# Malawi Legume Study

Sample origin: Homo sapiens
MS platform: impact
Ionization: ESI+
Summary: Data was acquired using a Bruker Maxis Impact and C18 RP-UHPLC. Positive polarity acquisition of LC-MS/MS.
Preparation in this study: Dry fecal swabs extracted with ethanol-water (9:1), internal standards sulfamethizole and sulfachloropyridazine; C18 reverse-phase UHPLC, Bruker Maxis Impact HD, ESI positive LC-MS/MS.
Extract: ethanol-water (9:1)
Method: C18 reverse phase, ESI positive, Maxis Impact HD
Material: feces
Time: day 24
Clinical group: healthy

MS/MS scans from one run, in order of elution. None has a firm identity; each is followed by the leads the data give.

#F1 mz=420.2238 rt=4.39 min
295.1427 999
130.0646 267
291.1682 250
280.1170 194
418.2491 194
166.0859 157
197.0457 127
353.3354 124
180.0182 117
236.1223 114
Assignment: Fragments with one fitting formula: 130.0646 C9H8N+. Often a marker: 130.0646 (indole methylene); isomers are possible.

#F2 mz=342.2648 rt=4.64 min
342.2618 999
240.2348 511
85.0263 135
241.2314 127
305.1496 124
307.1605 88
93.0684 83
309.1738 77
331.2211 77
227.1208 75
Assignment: Tentative composition C19H36NO4+. This scan alone may not settle the call.

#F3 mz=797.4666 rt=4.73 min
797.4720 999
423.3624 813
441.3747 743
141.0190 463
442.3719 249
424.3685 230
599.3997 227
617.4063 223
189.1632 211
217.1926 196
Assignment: Not annotated.

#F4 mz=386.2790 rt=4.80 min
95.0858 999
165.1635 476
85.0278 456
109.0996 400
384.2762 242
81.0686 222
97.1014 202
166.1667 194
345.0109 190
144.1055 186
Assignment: Fragments with one fitting formula: 165.1635 C12H21+, 97.1014 C7H13+, 95.0858 C7H11+, 85.0278 C4H5O2+.

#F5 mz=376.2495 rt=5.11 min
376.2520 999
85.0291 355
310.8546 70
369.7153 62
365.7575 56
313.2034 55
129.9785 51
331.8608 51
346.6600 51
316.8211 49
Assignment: No confident match or formula.

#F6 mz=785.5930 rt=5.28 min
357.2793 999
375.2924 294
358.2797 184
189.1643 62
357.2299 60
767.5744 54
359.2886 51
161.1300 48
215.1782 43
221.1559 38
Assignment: C48H81O8+; most likely C48H80O8 as [M+H]+. No structure assigned. Class: Steroids and steroid derivatives.
Assigned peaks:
189.1643 C14H21+
215.1782 C16H23+
357.2793 C24H37O2+

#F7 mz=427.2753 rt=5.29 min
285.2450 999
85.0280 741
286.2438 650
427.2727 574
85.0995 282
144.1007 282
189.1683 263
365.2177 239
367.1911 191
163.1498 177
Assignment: Fragments with one fitting formula: 85.0280 C4H5O2+.

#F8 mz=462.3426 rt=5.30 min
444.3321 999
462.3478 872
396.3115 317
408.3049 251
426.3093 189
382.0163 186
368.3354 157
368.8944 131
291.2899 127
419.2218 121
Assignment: Neutral losses: H2O to 444.3321. Ranked ion formulas (unconfirmed): C24H48NO7+, score 0.53. The first would be C24H47NO7 as [M+H]+. Assuming C24H48NO7+: peaks explained: 444.3321 C24H46NO6+, 396.3115 C23H42NO4+.

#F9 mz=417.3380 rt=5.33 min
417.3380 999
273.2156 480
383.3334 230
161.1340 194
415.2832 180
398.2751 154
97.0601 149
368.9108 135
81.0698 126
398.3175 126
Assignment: Tentative composition C27H45O3+. This scan alone may not settle the call.

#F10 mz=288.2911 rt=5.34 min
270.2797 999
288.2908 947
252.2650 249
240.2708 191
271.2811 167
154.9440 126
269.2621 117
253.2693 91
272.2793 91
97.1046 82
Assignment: C17H38NO2+; most likely C17H37NO2 as [M+H]+. No structure assigned. This scan alone may not settle the call.
Assigned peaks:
270.2797 C17H36NO+
288.2908 C17H38NO2+ (precursor)

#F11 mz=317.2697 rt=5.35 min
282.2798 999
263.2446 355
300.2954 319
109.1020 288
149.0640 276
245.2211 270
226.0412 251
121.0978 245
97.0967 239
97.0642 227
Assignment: Fragments with one fitting formula: 97.0642 C6H9O+.

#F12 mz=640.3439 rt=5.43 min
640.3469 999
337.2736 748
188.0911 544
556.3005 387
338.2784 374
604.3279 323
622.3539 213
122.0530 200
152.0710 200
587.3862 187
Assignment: The ion is C29H55NO12P+. This scan alone may not settle the call.

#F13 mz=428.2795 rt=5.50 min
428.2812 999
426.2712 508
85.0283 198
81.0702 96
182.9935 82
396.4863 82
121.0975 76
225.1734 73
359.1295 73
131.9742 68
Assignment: Fragments with one fitting formula: 121.0975 C4H13N2O2+, 85.0283 C4H5O2+, 81.0702 C6H9+.

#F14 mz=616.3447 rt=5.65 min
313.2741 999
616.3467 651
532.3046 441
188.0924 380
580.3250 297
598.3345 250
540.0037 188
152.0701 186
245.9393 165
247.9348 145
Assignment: C27H55NO12P+; most likely C27H54NO12P as [M+H]+. No structure assigned. Class: Glycerophospholipids.
Chance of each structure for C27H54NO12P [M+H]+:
0.33 CCCCCCCCCCCCCCCC(=O)OCC(O)COP(=O)(O)OCCNCC1(O)OCC(O)C(O)C1O
0.21 CCCCCCCCCCCCCCCC(=O)OC(CO)COP(=O)(O)OCCNCC1(O)OCC(O)C(O)C1O
0.46 not listed
Assigned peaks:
152.0701 C8H10NO2+
188.0924 C8H14NO4+
313.2741 C19H37O3+
580.3250 C27H51NO10P+
598.3345 C27H53NO11P+
616.3467 C27H55NO12P+ (precursor)

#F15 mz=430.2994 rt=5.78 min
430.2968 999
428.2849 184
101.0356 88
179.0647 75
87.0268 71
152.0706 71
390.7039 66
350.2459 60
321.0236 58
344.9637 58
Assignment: Fragments with one fitting formula: 152.0706 C8H10NO2+.

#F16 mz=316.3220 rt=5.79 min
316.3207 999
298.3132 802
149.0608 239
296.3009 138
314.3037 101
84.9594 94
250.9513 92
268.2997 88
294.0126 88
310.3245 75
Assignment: Tentative composition C19H42NO2+.

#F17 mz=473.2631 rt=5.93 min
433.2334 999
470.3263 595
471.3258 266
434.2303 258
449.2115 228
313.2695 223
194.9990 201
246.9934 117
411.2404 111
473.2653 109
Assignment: Not annotated.

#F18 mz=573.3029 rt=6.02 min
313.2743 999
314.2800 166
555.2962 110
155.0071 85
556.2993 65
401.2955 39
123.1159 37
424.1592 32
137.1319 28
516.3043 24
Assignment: Probably LPI 16:0, C25H49O12P, as [M+H]+.
Assigned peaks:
313.2743 C19H37O3+

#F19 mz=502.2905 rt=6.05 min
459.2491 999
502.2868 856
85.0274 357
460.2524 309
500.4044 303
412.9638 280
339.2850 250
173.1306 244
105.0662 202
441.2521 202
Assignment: Tentatively the lipid LPE 18:1 (C23H46NO7P, [M+Na]+).

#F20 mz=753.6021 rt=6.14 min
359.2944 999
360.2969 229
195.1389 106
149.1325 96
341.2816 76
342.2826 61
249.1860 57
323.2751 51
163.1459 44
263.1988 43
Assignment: The ion is C48H81O6+. This scan alone may not settle the call.
Assigned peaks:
149.1325 C11H17+
359.2944 C24H39O2+

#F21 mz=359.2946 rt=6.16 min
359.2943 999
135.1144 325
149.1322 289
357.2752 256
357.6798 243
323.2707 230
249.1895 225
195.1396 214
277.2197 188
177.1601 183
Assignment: The ion is C24H39O2+.

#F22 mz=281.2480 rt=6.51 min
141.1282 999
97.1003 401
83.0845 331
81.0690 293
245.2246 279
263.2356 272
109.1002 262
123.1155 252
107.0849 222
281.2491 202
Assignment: The ion is C18H33O2+. This scan alone may not settle the call.
Assigned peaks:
81.0690 C6H9+
83.0845 C6H11+
97.1003 C7H13+
107.0849 C8H11+
109.1002 C8H13+
141.1282 C9H17O+
281.2491 C18H33O2+ (precursor)

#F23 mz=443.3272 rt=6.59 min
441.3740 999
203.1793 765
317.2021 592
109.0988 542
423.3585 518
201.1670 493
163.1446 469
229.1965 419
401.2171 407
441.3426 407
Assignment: Unassigned.

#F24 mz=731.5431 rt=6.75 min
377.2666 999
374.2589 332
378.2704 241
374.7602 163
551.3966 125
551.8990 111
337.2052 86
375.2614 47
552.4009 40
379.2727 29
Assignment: The ion is C42H76NaO8+. This scan alone may not settle the call.
Assigned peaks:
374.2589 C27H34O+•
377.2666 C21H38NaO4+

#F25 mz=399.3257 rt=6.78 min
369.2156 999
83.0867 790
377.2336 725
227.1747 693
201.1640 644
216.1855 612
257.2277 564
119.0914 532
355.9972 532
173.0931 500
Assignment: Tentative composition C27H43O2+. This scan alone may not settle the call.

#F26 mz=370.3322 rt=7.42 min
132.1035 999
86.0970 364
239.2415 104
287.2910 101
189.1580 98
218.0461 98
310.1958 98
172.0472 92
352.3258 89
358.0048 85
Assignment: The ion is C22H44NO3+. Some main peaks are unassigned, so the spectrum may be mixed.

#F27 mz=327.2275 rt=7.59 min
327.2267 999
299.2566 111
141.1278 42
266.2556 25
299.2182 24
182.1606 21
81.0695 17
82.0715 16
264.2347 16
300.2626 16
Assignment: Fragments with one fitting formula: 81.0695 C6H9+.

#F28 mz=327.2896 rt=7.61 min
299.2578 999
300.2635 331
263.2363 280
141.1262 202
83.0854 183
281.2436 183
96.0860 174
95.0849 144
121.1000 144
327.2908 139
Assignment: Tentative composition C20H39O3+.
Assigned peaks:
83.0854 C6H11+
95.0849 C7H11+
121.1000 C9H13+
263.2363 C18H31O+
299.2578 C18H35O3+
327.2908 C20H39O3+ (precursor)

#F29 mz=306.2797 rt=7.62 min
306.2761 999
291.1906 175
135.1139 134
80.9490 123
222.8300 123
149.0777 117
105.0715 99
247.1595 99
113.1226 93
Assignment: Tentative composition C20H36NO+. Another ion of the same compound would help confirm this.

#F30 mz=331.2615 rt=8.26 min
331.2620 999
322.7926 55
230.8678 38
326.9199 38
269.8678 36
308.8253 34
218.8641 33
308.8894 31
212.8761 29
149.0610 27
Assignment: The ion is C20H36NaO2+. Another ion of the same compound would help confirm this.

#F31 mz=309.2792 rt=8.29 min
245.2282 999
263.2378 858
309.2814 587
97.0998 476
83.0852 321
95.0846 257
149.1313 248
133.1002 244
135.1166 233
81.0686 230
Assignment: Neutral losses: C2H6O to 263.2378. Fragments with one fitting formula: 135.1166 C10H15+, 83.0852 C6H11+.

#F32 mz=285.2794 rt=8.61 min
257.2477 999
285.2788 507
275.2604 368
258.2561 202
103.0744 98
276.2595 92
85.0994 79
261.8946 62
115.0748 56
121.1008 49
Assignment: [M+H]+ of C18H36O2; a weak lead is ethyl hexadecanoate, CCCCCCCCCCCCCCCC(=O)OCC or something close to it. Class: Fatty Acyls.
Chance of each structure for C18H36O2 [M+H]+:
0.69 ethyl hexadecanoate, CCCCCCCCCCCCCCCC(=O)OCC
0.31 not listed
Assigned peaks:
103.0744 C5H11O2+
115.0748 C6H11O2+
121.1008 C9H13+
257.2477 C16H33O2+
285.2788 C18H37O2+ (precursor)

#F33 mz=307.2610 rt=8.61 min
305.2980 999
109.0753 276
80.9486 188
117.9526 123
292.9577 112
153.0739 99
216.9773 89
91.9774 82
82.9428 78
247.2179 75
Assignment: Tentative composition C18H36NaO2+. Another ion of the same compound would help confirm this. Some main peaks are unassigned, so the spectrum may be mixed.

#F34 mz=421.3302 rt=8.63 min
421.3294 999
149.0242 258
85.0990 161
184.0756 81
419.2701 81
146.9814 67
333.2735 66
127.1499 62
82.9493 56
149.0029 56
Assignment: Not annotated.
